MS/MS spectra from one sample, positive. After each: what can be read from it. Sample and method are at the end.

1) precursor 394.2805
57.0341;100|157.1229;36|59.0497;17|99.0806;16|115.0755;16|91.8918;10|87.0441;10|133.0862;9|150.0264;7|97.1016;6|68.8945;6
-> Tentative composition C19H40NO7+. (p = 0.50). Elutes at 284 s.
Peak assignments: 157.1229 C9H17O2+; 133.0862 C6H13O3+; 115.0755 C6H11O2+; 99.0806 C6H11O+; 97.1016 C7H13+; 87.0441 C4H7O2+; 59.0497 C3H7O+; 57.0341 C3H5O+

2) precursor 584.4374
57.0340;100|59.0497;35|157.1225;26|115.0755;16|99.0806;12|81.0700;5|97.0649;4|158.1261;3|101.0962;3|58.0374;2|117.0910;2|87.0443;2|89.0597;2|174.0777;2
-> Ion C29H62NO10+, likely [M+NH4]+ of C29H58O10; structure open. Class: Organooxygen compounds. (p = 0.87). Elutes at 292 s.
Ranked candidates for C29H58O10 [M+NH4]+: C=COC(C)COC(C)COC(C)COC(C)COC(C)COC(C)COC(C)COC(C)COC(C)CO: 0.14; C=COCC(C)OCC(C)OCC(C)OCC(C)OCC(C)OCC(C)OCC(C)OCC(C)OCC(C)O (in silico): 0.03; other: 0.83
Peak assignments: 157.1225 C9H17O2+; 115.0755 C6H11O2+; 99.0806 C6H11O+; 97.0649 C6H9O+; 81.0700 C6H9+; 59.0497 C3H7O+; 57.0340 C3H5O+

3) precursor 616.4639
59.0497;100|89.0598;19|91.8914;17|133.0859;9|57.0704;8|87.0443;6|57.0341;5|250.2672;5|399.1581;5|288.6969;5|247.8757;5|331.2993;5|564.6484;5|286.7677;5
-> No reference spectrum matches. Formula: undetermined. By mass alone: 133.0859 C6H13O3+, 89.0598 C4H9O2+, 87.0443 C4H7O2+, 57.0704 C4H9+. Elutes at 284 s.

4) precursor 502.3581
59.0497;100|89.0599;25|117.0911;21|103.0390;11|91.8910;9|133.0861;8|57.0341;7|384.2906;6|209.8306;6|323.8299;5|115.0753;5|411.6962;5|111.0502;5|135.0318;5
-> Tentative composition C23H52NO10+. The call may need more than this one scan. (p = 0.54). Elutes at 191 s.
Peak assignments: 133.0861 C6H13O3+; 117.0911 C6H13O2+; 115.0753 C6H11O2+; 103.0390 C4H7O3+; 89.0599 C4H9O2+; 59.0497 C3H7O+; 57.0341 C3H5O+

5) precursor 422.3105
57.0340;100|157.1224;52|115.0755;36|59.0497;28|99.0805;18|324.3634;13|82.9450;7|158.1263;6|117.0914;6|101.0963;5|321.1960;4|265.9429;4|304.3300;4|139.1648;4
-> Ion C21H44NO7+, likely [M+NH4]+ of C21H40O7; structure open. (p = 0.87). Elutes at 270 s.
Peak assignments: 157.1224 C9H17O2+; 117.0914 C6H13O2+; 115.0755 C6H11O2+; 101.0963 C6H13O+; 99.0805 C6H11O+; 59.0497 C3H7O+; 57.0340 C3H5O+

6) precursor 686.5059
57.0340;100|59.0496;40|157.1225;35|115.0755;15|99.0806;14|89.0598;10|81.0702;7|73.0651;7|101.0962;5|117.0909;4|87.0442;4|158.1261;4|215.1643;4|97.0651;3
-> Ion C34H72NO12+, likely [M+NH4]+ of C34H68O12; structure open. (p = 0.85). Elutes at 305 s.
Peak assignments: 157.1225 C9H17O2+; 117.0909 C6H13O2+; 115.0755 C6H11O2+; 101.0962 C6H13O+; 99.0806 C6H11O+; 89.0598 C4H9O2+; 81.0702 C6H9+; 73.0651 C4H9O+; 59.0496 C3H7O+; 57.0340 C3H5O+

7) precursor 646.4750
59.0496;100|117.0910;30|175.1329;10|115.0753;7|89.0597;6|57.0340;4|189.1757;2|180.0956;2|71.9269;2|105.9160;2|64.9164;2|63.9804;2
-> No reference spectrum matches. Formula: undetermined. By mass alone: 117.0910 C6H13O2+, 115.0753 C6H11O2+, 89.0597 C4H9O2+, 59.0496 C3H7O+. Elutes at 243 s.

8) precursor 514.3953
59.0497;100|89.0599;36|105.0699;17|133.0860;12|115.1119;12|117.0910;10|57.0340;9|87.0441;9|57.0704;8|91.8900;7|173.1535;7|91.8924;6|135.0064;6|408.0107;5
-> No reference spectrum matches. Formula: undetermined. By mass alone: 173.1535 C10H21O2+, 133.0860 C6H13O3+, 117.0910 C6H13O2+, 115.1119 C7H15O+, 105.0699 C8H9+, 89.0599 C4H9O2+, 87.0441 C4H7O2+, 59.0497 C3H7O+, 57.0340 C3H5O+. Elutes at 270 s.

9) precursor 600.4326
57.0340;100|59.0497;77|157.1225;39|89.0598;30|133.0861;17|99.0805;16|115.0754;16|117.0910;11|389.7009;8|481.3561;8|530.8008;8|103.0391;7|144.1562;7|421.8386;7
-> Ion C29H62NO11+, likely [M+NH4]+ of C29H58O11; structure open. (p = 0.83). Elutes at 261 s.
Peak assignments: 157.1225 C9H17O2+; 133.0861 C6H13O3+; 117.0910 C6H13O2+; 115.0754 C6H11O2+; 103.0391 C4H7O3+; 99.0805 C6H11O+; 89.0598 C4H9O2+; 59.0497 C3H7O+; 57.0340 C3H5O+

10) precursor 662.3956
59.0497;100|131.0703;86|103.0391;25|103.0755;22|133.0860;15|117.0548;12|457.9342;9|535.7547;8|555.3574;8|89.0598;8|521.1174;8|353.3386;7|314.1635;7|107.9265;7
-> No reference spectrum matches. Formula candidates: C29H60NO15+ (62% of fragment height); C42H52N3O4+ (66% of fragment height). The first would be C29H56O15 as [M+NH4]+. Assuming C29H60NO15+: main product ions: 133.0860 C6H13O3+, 131.0703 C6H11O3+, 117.0548 C5H9O3+, 103.0755 C5H11O2+, 103.0391 C4H7O3+, 89.0598 C4H9O2+, 59.0497 C3H7O+. Elutes at 205 s.

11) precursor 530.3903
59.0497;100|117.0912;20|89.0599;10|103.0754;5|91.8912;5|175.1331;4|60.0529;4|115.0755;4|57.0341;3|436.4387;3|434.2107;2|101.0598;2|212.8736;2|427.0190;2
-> Tentative composition C25H56NO10+. (p = 0.52). Elutes at 215 s.
Ranked candidates for C25H52O10 [M+NH4]+: CC(O)COC(C)COC(C)COC(C)COC(C)COC(C)COC(C)COC(C)COCO (in silico): 0.08; COCC(O)COC(C)COC(C)COC(C)COC(C)COC(C)COC(C)COC(C)CO: 0.04; other: 0.88
Peak assignments: 117.0912 C6H13O2+; 103.0754 C5H11O2+; 89.0599 C4H9O2+; 59.0497 C3H7O+

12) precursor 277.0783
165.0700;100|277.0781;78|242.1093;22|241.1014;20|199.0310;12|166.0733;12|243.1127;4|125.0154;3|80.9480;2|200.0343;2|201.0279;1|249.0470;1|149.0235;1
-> [M+H-H2O]+ of C19H15ClO; best candidate, uncertain: (2-Chlorophenyl)diphenylmethanol, OC(c1ccccc1)(c1ccccc1)c1ccccc1Cl. Class: Triphenyl compounds. (p = 0.69). Elutes at 227 s.
Ranked candidates for C19H15ClO [M+H-H2O]+: (2-Chlorophenyl)diphenylmethanol, OC(c1ccccc1)(c1ccccc1)c1ccccc1Cl: 0.69; (4-chlorophenyl)-diphenylmethanol, OC(c1ccccc1)(c1ccccc1)c1ccc(Cl)cc1: 0.03; other: 0.28
Peak assignments: 277.0781 precursor; 242.1093 C19H14+•; 241.1014 C19H13+ (HCl lost); 199.0310 C13H8Cl+ (C6H6 lost); 165.0700 C13H9+

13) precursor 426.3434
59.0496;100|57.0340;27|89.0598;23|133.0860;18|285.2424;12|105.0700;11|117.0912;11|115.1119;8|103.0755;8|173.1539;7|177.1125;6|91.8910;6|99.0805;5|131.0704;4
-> Ion C21H48NO7+, likely [M+NH4]+ of C21H44O7; structure open. Class: Organooxygen compounds. (p = 0.90). Elutes at 273 s.
Peak assignments: 177.1125 C8H17O4+; 173.1539 C10H21O2+; 133.0860 C6H13O3+; 131.0704 C6H11O3+; 117.0912 C6H13O2+; 115.1119 C7H15O+; 105.0700 C8H9+; 103.0755 C5H11O2+; 99.0805 C6H11O+; 89.0598 C4H9O2+; 59.0496 C3H7O+; 57.0340 C3H5O+

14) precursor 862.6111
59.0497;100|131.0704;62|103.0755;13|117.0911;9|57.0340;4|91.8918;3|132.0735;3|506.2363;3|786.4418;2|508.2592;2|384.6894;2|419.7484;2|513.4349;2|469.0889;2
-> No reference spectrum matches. Formula: undetermined. By mass alone: 131.0704 C6H11O3+, 117.0911 C6H13O2+, 103.0755 C5H11O2+, 59.0497 C3H7O+. Elutes at 312 s.

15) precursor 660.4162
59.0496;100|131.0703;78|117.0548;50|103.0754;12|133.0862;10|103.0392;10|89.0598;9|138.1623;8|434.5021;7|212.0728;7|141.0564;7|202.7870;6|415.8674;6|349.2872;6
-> Ion C30H62NO14+, likely [M+NH4]+ of C30H58O14; structure open. Class: Carboxylic acids and derivatives. (p = 0.90). Elutes at 240 s.
Ranked candidates for C30H58O14 [M+NH4]+: CCOC(=O)CCOCCOCCOCCOCCOCCOCCOCCOCCOCCOCCC(=O)OC(C)(C)C: 0.28; CCOC(=O)CCOCCOCCOCCOCCOCCOCCOCCOCCOCCOCCOC1CCCCO1: 0.06; CC(C)(C)OC(=O)COCCOCCOCCOCCOCCOCCOCCOCCOCCOCC(=O)OC(C)(C)C: 0.05; other: 0.61
Peak assignments: 133.0862 C6H13O3+; 131.0703 C6H11O3+; 117.0548 C5H9O3+; 103.0754 C5H11O2+; 103.0392 C4H7O3+; 89.0598 C4H9O2+; 59.0496 C3H7O+

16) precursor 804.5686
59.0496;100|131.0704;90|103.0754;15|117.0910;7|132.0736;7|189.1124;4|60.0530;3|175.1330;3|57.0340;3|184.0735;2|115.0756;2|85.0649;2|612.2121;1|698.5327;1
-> Tentative composition C39H82NO15+. (p = 0.69). Elutes at 299 s.
Ranked candidates for C39H78O15 [M+NH4]+: CC(O)COC(C)COC(C)COC(C)COC(C)COC(C)COC(C)COC(C)COC(C)COC(C)COC(C)COC(C)COC(C)C(=O)O (in silico): 0.11; CC(O)COC(C)COC(C)COC(C)COC(C)COC(C)COC(C)COC(C)COC(C)COC(C)COC(C)COC(C)COCCC(=O)O: 0.06; other: 0.83
Peak assignments: 131.0704 C6H11O3+; 117.0910 C6H13O2+; 103.0754 C5H11O2+; 59.0496 C3H7O+

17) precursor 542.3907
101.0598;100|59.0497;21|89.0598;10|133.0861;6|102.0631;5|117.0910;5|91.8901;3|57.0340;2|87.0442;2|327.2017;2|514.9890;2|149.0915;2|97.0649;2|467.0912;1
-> Ion C26H56NO10+, likely [M+NH4]+ of C26H52O10; structure open. Class: Carboxylic acids and derivatives. (p = 0.81). Elutes at 268 s.
Ranked candidates for C26H52O10 [M+NH4]+: CC(=O)OCC(C)OCC(C)OCC(C)OCC(C)OCC(C)OCC(C)OCC(C)OCC(C)O (in silico): 0.15; CC(=O)OCCCOCCCOCCCOCCCOCCCOCCCOCCCOCCCO: 0.09; CC(=O)OC(C)COC(C)COC(C)COC(C)COC(C)COC(C)COC(C)COC(C)CO (in silico): 0.03; other: 0.73
Peak assignments: 133.0861 C6H13O3+; 117.0910 C6H13O2+; 101.0598 C5H9O2+; 89.0598 C4H9O2+; 59.0497 C3H7O+

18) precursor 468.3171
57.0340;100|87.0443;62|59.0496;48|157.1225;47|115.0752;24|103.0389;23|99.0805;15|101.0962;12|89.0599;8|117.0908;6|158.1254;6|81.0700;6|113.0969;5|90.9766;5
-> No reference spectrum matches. Formula candidates: C22H46NO9+ (74% of fragment height). The first would be C22H42O9 as [M+NH4]+. Assuming C22H46NO9+: fragment formulas: 157.1225 C9H17O2+, 117.0908 C6H13O2+, 115.0752 C6H11O2+, 113.0969 C7H13O+, 103.0389 C4H7O3+, 101.0962 C6H13O+, 99.0805 C6H11O+, 89.0599 C4H9O2+, 87.0443 C4H7O2+, 81.0700 C6H9+, 59.0496 C3H7O+, 57.0340 C3H5O+. Elutes at 249 s.

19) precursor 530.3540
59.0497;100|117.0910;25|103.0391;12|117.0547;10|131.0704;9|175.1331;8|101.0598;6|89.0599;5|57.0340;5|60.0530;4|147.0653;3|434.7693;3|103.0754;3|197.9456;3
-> Tentative composition C24H52NO11+. The call may need more than this one scan. (p = 0.78). Elutes at 207 s.
Ranked candidates for C24H48O11 [M+NH4]+: CCOCCOCCOCCOCCOCCOCCOCCOCCOCC(=O)OC(C)(C)C: 0.13; other: 0.87
Peak assignments: 175.1331 C9H19O3+; 131.0704 C6H11O3+; 117.0910 C6H13O2+; 117.0547 C5H9O3+; 103.0391 C4H7O3+; 101.0598 C5H9O2+; 89.0599 C4H9O2+; 59.0497 C3H7O+; 57.0340 C3H5O+

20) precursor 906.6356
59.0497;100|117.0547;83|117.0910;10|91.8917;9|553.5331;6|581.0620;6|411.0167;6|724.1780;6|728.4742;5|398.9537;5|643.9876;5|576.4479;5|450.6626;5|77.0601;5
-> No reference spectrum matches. Formula: undetermined. By mass alone: 117.0910 C6H13O2+, 117.0547 C5H9O3+, 59.0497 C3H7O+. Elutes at 314 s.

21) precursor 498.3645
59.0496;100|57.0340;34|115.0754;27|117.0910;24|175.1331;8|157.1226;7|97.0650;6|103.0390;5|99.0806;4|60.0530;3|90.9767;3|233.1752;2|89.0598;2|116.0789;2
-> Ion C24H52NO9+, likely [M+NH4]+ of C24H48O9; structure open. Class: Organooxygen compounds. (p = 0.86). Elutes at 233 s.
Peak assignments: 175.1331 C9H19O3+; 157.1226 C9H17O2+; 117.0910 C6H13O2+; 115.0754 C6H11O2+; 103.0390 C4H7O3+; 99.0806 C6H11O+; 97.0650 C6H9O+; 59.0496 C3H7O+; 57.0340 C3H5O+

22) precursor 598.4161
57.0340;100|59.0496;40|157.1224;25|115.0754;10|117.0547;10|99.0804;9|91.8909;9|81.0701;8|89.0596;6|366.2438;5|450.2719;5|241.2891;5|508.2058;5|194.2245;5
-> Ion C29H60NO11+, likely [M+NH4]+ of C29H56O11; structure open. (p = 0.81). Elutes at 298 s.
Peak assignments: 241.2891 C17H37+; 157.1224 C9H17O2+; 117.0547 C5H9O3+; 115.0754 C6H11O2+; 99.0804 C6H11O+; 89.0596 C4H9O2+; 81.0701 C6H9+; 59.0496 C3H7O+; 57.0340 C3H5O+

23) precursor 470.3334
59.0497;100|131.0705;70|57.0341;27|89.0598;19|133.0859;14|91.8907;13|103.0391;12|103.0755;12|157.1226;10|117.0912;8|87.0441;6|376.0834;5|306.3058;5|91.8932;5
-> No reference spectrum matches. Formula: undetermined. By mass alone: 157.1226 C9H17O2+, 133.0859 C6H13O3+, 131.0705 C6H11O3+, 117.0912 C6H13O2+, 103.0755 C5H11O2+, 103.0391 C4H7O3+, 89.0598 C4H9O2+, 87.0441 C4H7O2+. Elutes at 215 s.

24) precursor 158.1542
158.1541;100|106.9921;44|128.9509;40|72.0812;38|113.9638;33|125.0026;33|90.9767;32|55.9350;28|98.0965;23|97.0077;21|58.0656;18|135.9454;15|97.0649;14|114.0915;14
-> Tentative composition C9H20NO+. Some main peaks are unassigned, so the spectrum may be mixed. Elutes at 187 s.

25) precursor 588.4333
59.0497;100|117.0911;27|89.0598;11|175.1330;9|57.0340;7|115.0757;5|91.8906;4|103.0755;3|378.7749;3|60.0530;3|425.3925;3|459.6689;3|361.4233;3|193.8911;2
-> Tentative composition C28H62NO11+. (p = 0.52). Elutes at 228 s.
Ranked candidates for C28H58O11 [M+NH4]+: COCC(O)COC(C)COC(C)COC(C)COC(C)COC(C)COC(C)COC(C)COC(C)CO: 0.10; CC(O)COC(C)COC(C)COC(C)COC(C)COC(C)COC(C)COC(C)COC(C)COCO (in silico): 0.05; other: 0.85
Peak assignments: 175.1330 C9H19O3+; 117.0911 C6H13O2+; 115.0757 C6H11O2+; 89.0598 C4H9O2+; 59.0497 C3H7O+; 57.0340 C3H5O+

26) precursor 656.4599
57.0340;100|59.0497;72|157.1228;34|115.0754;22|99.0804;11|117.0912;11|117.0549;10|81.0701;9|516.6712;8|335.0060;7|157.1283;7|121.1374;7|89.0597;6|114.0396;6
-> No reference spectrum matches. Formula: undetermined. By mass alone: 157.1228 C9H17O2+, 117.0912 C6H13O2+, 117.0549 C5H9O3+, 115.0754 C6H11O2+, 99.0804 C6H11O+, 89.0597 C4H9O2+, 81.0701 C6H9+, 59.0497 C3H7O+, 57.0340 C3H5O+. Elutes at 313 s.

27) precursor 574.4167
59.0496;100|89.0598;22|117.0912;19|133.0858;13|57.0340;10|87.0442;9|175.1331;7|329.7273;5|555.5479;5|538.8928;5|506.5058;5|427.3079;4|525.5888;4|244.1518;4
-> Tentative composition C27H60NO11+. The call may need more than this one scan. (p = 0.78). Elutes at 218 s.
Peak assignments: 175.1331 C9H19O3+; 133.0858 C6H13O3+; 117.0912 C6H13O2+; 89.0598 C4H9O2+; 87.0442 C4H7O2+; 59.0496 C3H7O+; 57.0340 C3H5O+

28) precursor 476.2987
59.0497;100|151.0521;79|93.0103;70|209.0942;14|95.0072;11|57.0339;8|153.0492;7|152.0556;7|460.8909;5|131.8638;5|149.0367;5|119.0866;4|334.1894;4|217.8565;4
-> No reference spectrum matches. Formula candidates: C20H47NO9P+ (57% of fragment height). By mass alone: 59.0497 C3H7O+, 57.0339 C3H5O+. Elutes at 230 s.

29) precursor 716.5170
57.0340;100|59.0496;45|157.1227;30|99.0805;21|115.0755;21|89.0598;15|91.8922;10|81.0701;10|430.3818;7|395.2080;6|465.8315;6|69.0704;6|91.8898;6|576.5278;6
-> Tentative composition C35H74NO13+. (p = 0.66). Elutes at 289 s.
Peak assignments: 157.1227 C9H17O2+; 115.0755 C6H11O2+; 99.0805 C6H11O+; 89.0598 C4H9O2+; 81.0701 C6H9+; 69.0704 C5H9+; 59.0496 C3H7O+; 57.0340 C3H5O+

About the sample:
Organism or sample type: Homo sapiens
Instrument: Q Exactive
Sample: material: human milk
